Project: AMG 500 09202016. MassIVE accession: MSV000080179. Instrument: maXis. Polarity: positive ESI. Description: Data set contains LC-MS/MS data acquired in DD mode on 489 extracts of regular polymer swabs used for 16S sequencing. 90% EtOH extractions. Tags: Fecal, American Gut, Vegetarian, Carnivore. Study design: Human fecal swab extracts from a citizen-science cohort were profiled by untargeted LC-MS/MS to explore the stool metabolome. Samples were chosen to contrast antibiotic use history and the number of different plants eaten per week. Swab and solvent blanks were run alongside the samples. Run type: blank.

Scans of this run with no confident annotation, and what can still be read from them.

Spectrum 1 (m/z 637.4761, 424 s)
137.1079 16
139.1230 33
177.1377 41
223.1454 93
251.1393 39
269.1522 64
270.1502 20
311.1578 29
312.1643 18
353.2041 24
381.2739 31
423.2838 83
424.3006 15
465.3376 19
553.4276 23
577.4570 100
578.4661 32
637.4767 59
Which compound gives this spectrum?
Neutral losses: C2H4O2 to 577.4570. No confident formula. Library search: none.

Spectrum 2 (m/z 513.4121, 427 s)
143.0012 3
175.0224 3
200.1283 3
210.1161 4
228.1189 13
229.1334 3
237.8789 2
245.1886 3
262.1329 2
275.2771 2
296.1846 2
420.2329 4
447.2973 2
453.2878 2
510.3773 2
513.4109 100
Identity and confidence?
Tentative composition C28H58NaO6+. Another ion of the same compound would help confirm this.

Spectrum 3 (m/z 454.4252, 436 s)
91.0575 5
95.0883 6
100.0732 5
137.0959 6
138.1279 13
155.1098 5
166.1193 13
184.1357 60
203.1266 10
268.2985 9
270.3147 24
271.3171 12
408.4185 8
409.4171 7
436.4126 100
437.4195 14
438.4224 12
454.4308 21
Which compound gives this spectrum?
Tentative composition C28H56NO3+. This scan alone may not settle the call.
Assigned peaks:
137.0959: C9H13O+
138.1279: C9H16N+
268.2985: C18H38N+ (loss of C10H18O3)
270.3147: C18H40N+ (loss of C10H16O3)
408.4185: C27H54NO+ (loss of CH2O2)
436.4126: C28H54NO2+ (loss of H2O)

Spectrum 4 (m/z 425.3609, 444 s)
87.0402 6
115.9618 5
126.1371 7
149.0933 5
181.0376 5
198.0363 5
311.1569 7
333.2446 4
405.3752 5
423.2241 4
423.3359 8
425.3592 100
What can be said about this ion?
Tentative composition C24H50NaO4+. Another ion of the same compound would help confirm this.

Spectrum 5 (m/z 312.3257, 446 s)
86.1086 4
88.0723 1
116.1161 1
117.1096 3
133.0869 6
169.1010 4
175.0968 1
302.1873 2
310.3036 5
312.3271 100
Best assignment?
Tentative composition C20H42NO+. This scan alone may not settle the call.

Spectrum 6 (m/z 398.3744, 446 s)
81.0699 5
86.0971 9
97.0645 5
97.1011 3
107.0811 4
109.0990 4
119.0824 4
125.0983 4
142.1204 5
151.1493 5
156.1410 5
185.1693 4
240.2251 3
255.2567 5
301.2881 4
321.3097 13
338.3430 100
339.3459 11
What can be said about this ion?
Candidate ion formulas, none certain: C23H48N3O2+ (score 0.19, explains 49%). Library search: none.

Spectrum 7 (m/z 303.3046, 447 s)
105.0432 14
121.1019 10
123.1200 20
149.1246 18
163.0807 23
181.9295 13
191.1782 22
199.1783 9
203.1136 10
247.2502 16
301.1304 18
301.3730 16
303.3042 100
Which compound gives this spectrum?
Tentative composition C22H39+. Possibly formed in the source.

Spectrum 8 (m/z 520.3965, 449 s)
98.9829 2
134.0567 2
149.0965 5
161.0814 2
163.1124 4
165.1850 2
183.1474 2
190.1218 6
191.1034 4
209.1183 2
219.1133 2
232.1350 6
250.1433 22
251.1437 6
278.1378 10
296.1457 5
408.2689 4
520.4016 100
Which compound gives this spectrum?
Candidate ion formulas, none certain: C26H54N3O7+ (score 0.10, explains 76%). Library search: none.
